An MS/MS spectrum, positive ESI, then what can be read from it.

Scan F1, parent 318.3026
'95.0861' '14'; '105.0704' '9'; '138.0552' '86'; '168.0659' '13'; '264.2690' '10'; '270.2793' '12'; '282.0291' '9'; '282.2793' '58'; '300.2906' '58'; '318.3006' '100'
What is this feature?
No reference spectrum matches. Formula: undetermined. By mass alone: 105.0704 C8H9+, 95.0861 C7H11+. Retention time: 501 s.

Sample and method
Species: Mus musculus
Instrument: Q Exactive
Preparation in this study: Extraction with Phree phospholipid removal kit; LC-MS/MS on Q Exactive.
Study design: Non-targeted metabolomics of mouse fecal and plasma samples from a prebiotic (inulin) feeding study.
Treatment: inulin prebiotic
Material: feces
Extract: Phree phospholipid removal kit
Dataset: Plasma and Fecal Samples
Accession: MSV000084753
